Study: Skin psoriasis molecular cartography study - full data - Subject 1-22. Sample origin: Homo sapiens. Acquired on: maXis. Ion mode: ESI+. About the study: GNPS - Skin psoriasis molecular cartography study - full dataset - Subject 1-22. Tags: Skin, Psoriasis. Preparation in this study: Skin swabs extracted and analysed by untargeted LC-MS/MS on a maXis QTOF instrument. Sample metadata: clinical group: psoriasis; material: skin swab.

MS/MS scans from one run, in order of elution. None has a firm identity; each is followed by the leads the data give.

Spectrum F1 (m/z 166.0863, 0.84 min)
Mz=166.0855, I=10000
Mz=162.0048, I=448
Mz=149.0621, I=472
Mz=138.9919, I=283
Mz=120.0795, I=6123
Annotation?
Best structure, with high confidence: Phenylalanine, NC(Cc1ccccc1)C(=O)O (C9H11NO2, [M+H]+). Class: Carboxylic acids and derivatives. This scan alone may not settle the call.
Structure candidates for C9H11NO2 [M+H]+, most likely first: Phenylalanine, NC(Cc1ccccc1)C(=O)O: 0.91 | none of these: 0.09
Peaks: 120.0795 = C8H10N+ phenylalanine immonium | 166.0855 = C9H12NO2+ (precursor)

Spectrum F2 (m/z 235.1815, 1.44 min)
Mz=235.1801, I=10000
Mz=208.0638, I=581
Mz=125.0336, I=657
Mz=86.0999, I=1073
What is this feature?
Tentative composition C14H23N2O+.

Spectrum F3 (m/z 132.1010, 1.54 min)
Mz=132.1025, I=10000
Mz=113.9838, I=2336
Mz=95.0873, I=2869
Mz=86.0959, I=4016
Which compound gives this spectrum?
Likely formula C6H13NO2 ([M+H]+, ion C6H14NO2+).

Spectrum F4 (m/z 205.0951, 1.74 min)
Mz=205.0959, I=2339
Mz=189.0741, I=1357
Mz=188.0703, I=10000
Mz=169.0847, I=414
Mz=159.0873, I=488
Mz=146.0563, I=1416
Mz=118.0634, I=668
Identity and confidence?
Tentative composition C9H14N2NaO2+. This ion alone may not settle the call.

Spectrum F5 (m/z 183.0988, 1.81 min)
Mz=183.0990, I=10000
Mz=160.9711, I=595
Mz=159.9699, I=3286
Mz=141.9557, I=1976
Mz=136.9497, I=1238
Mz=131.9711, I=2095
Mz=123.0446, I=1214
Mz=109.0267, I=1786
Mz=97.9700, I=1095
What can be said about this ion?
Tentative composition C6H11N6O+. This scan alone may not settle the call.

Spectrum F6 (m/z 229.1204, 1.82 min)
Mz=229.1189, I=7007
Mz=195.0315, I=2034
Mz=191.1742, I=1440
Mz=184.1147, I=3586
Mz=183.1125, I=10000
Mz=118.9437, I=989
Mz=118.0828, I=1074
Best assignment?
Tentative composition C13H18NaO2+. This scan alone may not settle the call.

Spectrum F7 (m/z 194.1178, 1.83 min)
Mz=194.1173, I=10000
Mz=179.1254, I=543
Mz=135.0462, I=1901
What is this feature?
Tentative composition C11H16NO2+. This scan alone may not settle the call.

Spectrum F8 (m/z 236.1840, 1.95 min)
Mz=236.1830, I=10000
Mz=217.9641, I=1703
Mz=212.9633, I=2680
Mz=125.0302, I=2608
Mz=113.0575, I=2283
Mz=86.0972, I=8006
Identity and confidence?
Tentative composition C14H23N2O+. The selected precursor is its M+1 isotope peak.
